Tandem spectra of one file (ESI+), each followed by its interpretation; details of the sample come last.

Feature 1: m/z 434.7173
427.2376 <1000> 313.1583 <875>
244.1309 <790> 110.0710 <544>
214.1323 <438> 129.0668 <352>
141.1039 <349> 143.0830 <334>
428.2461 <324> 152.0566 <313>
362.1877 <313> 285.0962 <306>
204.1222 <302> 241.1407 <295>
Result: Low-mass fragments fit 110.0710 C5H8N3+. Commonly read as 110.0710 (histidine immonium), though other structures fit. tR 60 s.

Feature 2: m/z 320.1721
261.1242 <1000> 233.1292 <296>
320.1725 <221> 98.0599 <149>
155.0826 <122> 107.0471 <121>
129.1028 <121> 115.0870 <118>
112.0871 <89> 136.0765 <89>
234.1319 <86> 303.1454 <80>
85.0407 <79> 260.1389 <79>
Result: Tentative composition C15H22N5O3+. tR 60 s.
Candidates, with the chance of each: N=C(N)NCCCC1NC(=O)C(Cc2ccc(O)cc2)NC1=O as [M+H]+ (39%) | Kyotorphin, N=C(N)NCCCC(NC(=O)C(N)Cc1ccc(O)cc1)C(=O)O as [M+H-H2O]+ (3%) | other (58%)

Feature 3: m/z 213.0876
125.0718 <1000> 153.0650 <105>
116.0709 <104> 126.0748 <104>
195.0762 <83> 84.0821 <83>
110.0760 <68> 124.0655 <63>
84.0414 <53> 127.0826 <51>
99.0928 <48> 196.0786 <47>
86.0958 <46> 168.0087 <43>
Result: Tentative composition C9H13N2O4+. tR 63 s.

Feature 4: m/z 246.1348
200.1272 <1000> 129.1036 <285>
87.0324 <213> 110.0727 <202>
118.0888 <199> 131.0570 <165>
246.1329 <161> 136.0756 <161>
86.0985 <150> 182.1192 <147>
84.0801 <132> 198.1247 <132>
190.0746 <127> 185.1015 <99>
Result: Mass differences fit CH2O2 + H2O to 182.1192. Ion formula C11H20NO5+; adduct and structure open. A better scan would help confirm this. tR 59 s.

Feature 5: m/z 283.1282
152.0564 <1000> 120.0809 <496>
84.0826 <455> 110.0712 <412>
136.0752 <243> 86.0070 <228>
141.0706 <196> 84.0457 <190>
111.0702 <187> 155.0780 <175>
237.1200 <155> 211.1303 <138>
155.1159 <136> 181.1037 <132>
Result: Tentative composition C13H19N2O5+. A better scan would help confirm this. tR 63 s.

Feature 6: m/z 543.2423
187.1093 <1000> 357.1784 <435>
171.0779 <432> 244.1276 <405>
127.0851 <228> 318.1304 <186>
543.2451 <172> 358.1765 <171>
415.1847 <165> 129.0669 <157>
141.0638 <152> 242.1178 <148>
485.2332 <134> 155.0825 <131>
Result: Ion C22H35N6O10+, likely [M+H]+ of C22H34N6O10; structure open. A better scan would help confirm this. tR 63 s.

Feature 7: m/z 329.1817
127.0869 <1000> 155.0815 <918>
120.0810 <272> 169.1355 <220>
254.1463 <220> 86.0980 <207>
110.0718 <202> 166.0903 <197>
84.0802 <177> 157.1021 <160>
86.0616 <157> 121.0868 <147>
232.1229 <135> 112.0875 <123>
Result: Tentative composition C14H25N4O5+. tR 66 s.

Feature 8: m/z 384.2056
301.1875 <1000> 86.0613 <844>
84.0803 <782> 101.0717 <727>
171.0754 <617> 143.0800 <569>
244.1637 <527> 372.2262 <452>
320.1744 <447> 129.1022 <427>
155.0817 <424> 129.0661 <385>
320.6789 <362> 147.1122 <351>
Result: Low-mass fragments fit 147.1122 C6H15N2O2+, 101.0717 C4H9N2O+, 84.0803 C5H10N+. Commonly read as 84.0803 (lysine or pipecolate immonium), though other structures fit. tR 63 s.

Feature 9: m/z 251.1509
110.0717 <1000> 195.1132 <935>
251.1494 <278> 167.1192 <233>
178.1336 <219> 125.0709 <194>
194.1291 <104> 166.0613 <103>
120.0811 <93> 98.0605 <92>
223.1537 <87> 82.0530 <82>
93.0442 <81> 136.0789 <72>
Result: Ion C12H19N4O2+, likely [M+H]+ of C12H18N4O2; structure open. tR 59 s.
Candidates for C12H18N4O2 [M+H]+, with the chance of each: Cyclo(histidyl-leucyl), CC(C)CC1NC(=O)C(Cc2cnc[nH]2)NC1=O (37%) | other (63%)

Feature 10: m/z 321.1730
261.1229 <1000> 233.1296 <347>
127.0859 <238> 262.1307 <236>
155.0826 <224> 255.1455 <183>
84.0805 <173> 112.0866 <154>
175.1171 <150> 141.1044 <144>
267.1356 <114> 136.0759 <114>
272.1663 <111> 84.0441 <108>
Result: Low-mass fragments fit 136.0759 C8H10NO+, 112.0866 C5H10N3+, 84.0805 C5H10N+. Commonly read as 84.0805 (lysine or pipecolate immonium), though other structures fit. tR 59 s.

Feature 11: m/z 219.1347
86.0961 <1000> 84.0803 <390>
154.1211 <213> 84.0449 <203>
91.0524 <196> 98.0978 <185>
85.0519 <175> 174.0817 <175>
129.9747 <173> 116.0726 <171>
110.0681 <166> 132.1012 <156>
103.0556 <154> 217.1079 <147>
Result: Tentative composition C9H19N2O4+. tR 65 s.

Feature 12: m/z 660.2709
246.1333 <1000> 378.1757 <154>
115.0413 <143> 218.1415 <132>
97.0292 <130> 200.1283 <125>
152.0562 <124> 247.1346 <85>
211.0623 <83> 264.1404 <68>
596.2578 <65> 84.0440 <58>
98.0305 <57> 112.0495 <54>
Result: Low-mass fragments fit 97.0292 C5H5O2+, 84.0440 C4H6NO+. tR 61 s.

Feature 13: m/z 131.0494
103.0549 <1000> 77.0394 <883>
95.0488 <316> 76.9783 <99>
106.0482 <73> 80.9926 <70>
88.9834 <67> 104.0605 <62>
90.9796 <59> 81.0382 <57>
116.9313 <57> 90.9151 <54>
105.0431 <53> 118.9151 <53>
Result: Mass differences fit CO to 103.0549. Ion formula C9H7O+; adduct and structure open. A better scan would help confirm this. tR 67 s.

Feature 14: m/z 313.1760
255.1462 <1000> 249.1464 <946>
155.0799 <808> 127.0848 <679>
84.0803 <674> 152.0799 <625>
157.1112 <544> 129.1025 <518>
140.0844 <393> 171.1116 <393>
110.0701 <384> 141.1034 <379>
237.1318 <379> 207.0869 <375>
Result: Low-mass fragments fit 129.1025 C6H13N2O+, 84.0803 C5H10N+. Commonly read as 84.0803 (lysine or pipecolate immonium), though other structures fit. tR 62 s.

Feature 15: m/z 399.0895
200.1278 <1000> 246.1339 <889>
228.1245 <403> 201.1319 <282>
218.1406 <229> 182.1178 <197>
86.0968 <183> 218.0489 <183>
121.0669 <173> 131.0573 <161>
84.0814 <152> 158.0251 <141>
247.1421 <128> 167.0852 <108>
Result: Low-mass fragments fit 86.0968 C5H12N+, 84.0814 C5H10N+. Commonly read as 86.0968 (leucine or isoleucine immonium), 84.0814 (lysine or pipecolate immonium), though other structures fit. tR 64 s.

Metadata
Mass spectrometer: maXis
Sample metadata: run type: medium control; method: polar C18 reverse phase, positive ESI, maXis Q-ToF; strain: Bifidobacterium breve EX336960VC18; extract: methanol; medium: fecal culture medium with bile salts; time: 72 h anaerobic incubation
Dataset: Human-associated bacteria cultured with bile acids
